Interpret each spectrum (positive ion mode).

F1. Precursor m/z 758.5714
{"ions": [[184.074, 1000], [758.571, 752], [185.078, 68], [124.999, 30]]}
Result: A weak lead: PC 34:2, C42H80NO8P, [M+H]+. Retention time: 598 s.
Assigned peaks: 184.074 C5H15NO4P+; 758.571 C42H81NO8P+ (precursor)

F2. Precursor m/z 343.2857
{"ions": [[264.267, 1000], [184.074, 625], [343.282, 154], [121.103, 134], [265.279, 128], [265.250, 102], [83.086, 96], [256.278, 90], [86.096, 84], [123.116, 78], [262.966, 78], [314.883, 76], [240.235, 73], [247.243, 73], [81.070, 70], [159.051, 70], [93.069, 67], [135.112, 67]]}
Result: Low-mass fragments fit 135.112 C5H15N2O2+, 121.103 C9H13+, 86.096 C5H12N+, 83.086 C6H11+, 81.070 C6H9+. Tentative formulas, best first: C21H35N4+ (score 0.26, explains 61%). Retention time: 607 s.

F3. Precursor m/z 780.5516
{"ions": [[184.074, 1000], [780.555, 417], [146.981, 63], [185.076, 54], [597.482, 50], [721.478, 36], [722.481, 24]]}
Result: Tentative composition C42H80NNaO8P+. Likely class: Glycerophospholipids. Retention time: 584 s.
Assigned peaks: 146.981 C2H5NaO4P+; 780.555 C42H80NNaO8P+ (precursor)

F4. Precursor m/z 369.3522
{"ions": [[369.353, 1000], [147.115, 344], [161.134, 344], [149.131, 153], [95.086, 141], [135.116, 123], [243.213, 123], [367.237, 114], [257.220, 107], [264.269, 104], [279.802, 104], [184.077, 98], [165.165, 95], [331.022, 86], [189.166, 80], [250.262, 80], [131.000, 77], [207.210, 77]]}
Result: The ion is C27H45+. Retention time: 639 s.

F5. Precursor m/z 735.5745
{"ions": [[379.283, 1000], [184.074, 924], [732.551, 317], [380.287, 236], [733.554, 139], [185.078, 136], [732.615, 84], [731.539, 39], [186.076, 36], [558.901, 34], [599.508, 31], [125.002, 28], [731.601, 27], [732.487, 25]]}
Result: Tentative formulas, best first: C39H79N2O10+ (score 0.15, explains 69%). Retention time: 617 s.

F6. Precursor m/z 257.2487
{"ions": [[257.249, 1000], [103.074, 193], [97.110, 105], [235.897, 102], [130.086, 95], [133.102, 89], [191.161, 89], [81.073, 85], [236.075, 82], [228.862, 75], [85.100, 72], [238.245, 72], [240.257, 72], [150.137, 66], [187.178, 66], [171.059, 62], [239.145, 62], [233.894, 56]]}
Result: The ion is C16H33O2+. A better scan would help confirm this. Retention time: 640 s.

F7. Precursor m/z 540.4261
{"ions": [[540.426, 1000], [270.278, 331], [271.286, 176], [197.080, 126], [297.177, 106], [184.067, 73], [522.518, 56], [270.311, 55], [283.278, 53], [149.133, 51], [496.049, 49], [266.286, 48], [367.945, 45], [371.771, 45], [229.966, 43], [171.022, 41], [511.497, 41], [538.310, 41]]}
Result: Tentative composition C31H58NO6+. Retention time: 591 s.

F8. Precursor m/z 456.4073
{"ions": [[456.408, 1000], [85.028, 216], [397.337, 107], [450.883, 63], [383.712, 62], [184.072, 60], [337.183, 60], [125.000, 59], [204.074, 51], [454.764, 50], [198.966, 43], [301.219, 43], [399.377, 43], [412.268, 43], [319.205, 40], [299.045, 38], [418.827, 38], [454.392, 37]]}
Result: The ion is C27H54NO4+. A better scan would help confirm this. Retention time: 622 s.

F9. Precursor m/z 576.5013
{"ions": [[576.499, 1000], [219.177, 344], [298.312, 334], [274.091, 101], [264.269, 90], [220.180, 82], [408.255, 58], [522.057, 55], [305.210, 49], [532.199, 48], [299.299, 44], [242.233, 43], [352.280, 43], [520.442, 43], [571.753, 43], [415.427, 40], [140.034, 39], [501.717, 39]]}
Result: Mass differences fit C4H8 to 520.442. Low-mass fragments fit 140.034 C6H6NO3+. Retention time: 643 s.

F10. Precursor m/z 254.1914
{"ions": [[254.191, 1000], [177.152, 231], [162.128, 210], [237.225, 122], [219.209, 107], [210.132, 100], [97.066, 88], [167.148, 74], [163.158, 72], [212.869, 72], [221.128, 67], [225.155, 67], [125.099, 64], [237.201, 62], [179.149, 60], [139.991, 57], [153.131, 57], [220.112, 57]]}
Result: Tentative composition C18H24N+. Retention time: 597 s.

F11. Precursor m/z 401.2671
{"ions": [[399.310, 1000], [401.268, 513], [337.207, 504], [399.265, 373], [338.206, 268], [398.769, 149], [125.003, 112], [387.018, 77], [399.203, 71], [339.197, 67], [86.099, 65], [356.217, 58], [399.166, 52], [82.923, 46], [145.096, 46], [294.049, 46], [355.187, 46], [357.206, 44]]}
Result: The ion is C23H38NaO4+. This ion alone may not settle the call. Much of the strong signal is not assigned to this ion. Retention time: 581 s.

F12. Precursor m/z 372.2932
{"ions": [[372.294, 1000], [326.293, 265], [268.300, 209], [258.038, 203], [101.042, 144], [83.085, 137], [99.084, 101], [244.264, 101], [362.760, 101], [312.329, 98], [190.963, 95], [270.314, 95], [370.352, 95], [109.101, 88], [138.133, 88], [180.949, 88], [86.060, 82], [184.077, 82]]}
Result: Low-mass fragments fit 109.101 C8H13+, 86.060 C4H8NO+, 83.085 C6H11+. Retention time: 626 s.

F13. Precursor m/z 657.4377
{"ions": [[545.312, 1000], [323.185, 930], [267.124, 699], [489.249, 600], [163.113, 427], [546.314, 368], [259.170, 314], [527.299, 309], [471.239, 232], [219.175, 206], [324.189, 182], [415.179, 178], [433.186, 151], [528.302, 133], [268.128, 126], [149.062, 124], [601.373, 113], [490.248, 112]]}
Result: [M+H]+ of C39H60O8; a weak lead is CC(C)(C)c1cc(CCC(=O)OCC(CO)(CO)COC(=O)CCc2cc(C(C)(C)C)c(O)c(C(C)(C)C)c2)cc(C(C)(C)C)c1O or something close to it. Likely class: Benzene and substituted derivatives. Retention time: 625 s.
Assigned peaks: 163.113 C11H15O+; 219.175 C15H23O+; 259.170 C17H23O2+; 267.124 C14H19O5+; 323.185 C18H27O5+; 433.186 C23H29O8+; 471.239 C27H35O7+; 489.249 C27H37O8+; 527.299 C31H43O7+; 545.312 C31H45O8+; 601.373 C35H53O8+ (loss of C4H8)
Possible structures for C39H60O8 [M+H]+ (probability): CC(C)(C)c1cc(CCC(=O)OCC(CO)(CO)COC(=O)CCc2cc(C(C)(C)C)c(O)c(C(C)(C)C)c2)cc(C(C)(C)C)c1O: 36%; CC(C)(C)c1cc(CCC(=O)OCC(C)(COC(=O)CCc2cc(C(C)(C)C)c(O)c(C(C)(C)C)c2)C(O)O)cc(C(C)(C)C)c1O: 4%; none of these: 60%

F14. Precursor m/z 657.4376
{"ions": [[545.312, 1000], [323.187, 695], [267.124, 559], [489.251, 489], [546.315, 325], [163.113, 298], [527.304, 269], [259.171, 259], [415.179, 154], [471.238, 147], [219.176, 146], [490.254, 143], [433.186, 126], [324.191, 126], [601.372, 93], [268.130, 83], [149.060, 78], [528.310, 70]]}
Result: [M+H]+ of C39H60O8; a weak lead is CC(C)(C)c1cc(CCC(=O)OCC(CO)(CO)COC(=O)CCc2cc(C(C)(C)C)c(O)c(C(C)(C)C)c2)cc(C(C)(C)C)c1O or something close to it. Likely class: Benzene and substituted derivatives. Retention time: 624 s.
Assigned peaks: 149.060 C9H9O2+; 163.113 C11H15O+; 219.176 C15H23O+; 259.171 C17H23O2+; 267.124 C14H19O5+; 323.187 C18H27O5+; 415.179 C23H27O7+; 433.186 C23H29O8+; 471.238 C27H35O7+; 489.251 C27H37O8+; 527.304 C31H43O7+; 545.312 C31H45O8+; 601.372 C35H53O8+ (loss of C4H8)
Possible structures for C39H60O8 [M+H]+ (probability): CC(C)(C)c1cc(CCC(=O)OCC(CO)(CO)COC(=O)CCc2cc(C(C)(C)C)c(O)c(C(C)(C)C)c2)cc(C(C)(C)C)c1O: 36%; CC(C)(C)c1cc(CCC(=O)OCC(C)(COC(=O)CCc2cc(C(C)(C)C)c(O)c(C(C)(C)C)c2)C(O)O)cc(C(C)(C)C)c1O: 4%; none of these: 60%

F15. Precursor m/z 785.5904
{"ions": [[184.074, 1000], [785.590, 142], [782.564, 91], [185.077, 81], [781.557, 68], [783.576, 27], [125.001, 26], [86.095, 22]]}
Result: Likely the lipid PC 36:3 (C44H82NO8P, [M+H]+). What was isolated is the M+1 isotope of that ion. Retention time: 643 s.

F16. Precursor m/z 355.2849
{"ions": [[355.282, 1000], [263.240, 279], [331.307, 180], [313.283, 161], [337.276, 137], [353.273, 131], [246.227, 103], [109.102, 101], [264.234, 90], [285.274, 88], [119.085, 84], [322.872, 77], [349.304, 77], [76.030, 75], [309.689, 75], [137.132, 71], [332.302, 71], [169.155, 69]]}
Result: Mass differences fit H2O to 337.276. Low-mass fragments fit 119.085 C9H11+, 109.102 C8H13+. Retention time: 581 s.

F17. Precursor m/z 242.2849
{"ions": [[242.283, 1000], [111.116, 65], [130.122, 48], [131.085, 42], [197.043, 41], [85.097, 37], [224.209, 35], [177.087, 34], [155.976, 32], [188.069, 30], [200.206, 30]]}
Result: The ion is C16H36N+. Retention time: 637 s.

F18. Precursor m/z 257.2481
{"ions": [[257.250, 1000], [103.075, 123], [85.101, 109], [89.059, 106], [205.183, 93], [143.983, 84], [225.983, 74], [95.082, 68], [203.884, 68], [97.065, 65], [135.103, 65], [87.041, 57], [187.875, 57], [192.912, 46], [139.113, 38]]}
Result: C16H33O2+; most likely C16H32O2 as [M+H]+. No structure assigned. Retention time: 641 s.

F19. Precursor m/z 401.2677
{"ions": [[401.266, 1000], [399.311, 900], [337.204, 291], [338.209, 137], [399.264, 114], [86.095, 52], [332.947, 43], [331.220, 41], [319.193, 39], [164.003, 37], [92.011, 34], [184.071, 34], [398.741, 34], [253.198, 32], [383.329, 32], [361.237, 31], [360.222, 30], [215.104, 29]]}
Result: The ion is C23H38NaO4+. This ion alone may not settle the call. Much of the strong signal is not assigned to this ion. Retention time: 580 s.

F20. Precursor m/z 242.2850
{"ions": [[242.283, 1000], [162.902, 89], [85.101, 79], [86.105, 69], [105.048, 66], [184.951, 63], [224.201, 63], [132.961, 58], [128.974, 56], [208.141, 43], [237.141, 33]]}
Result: Tentative composition C16H36N+. Retention time: 636 s.

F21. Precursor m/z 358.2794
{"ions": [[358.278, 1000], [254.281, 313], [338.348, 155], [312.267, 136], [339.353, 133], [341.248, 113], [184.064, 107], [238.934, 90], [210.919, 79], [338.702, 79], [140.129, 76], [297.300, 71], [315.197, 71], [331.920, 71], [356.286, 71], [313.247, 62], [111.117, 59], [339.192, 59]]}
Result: Low-mass fragments fit 111.117 C8H15+. Retention time: 596 s.

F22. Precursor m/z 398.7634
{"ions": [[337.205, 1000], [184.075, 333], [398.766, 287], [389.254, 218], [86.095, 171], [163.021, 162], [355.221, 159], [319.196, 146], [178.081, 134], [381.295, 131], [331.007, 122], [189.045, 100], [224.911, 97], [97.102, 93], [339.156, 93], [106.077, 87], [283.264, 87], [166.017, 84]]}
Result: Low-mass fragments fit 97.102 C7H13+, 86.095 C5H12N+. Retention time: 594 s.

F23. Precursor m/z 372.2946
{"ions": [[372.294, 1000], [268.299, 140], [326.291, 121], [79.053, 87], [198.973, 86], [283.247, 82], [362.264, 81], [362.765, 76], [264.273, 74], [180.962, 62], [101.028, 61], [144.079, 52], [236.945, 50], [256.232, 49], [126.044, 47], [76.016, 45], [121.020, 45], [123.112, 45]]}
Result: Tentative composition C21H42NO2S+. A better scan would help confirm this. Retention time: 629 s.

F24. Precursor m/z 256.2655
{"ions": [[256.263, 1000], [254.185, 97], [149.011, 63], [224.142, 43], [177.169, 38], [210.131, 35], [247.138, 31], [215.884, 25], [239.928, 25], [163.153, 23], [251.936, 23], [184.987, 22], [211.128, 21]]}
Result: Tentative composition C16H34NO+. A better scan would help confirm this. Retention time: 596 s.

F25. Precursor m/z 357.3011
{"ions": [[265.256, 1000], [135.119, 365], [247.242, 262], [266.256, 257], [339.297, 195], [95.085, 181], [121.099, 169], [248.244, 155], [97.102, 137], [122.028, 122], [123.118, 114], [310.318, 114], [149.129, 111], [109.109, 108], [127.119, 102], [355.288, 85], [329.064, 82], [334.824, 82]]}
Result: The ion is C21H41O4+. A better scan would help confirm this. Much of the strong signal is not assigned to this ion. Retention time: 614 s.

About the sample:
Organism: Mus musculus
Mass spectrometer: Bruker impact HD (Q-TOF)
Preparation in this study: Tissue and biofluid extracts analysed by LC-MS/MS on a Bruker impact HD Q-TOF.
Treatment: saline (vehicle control)
Time: embryonic day 17.5
Material: fetal liver
Study: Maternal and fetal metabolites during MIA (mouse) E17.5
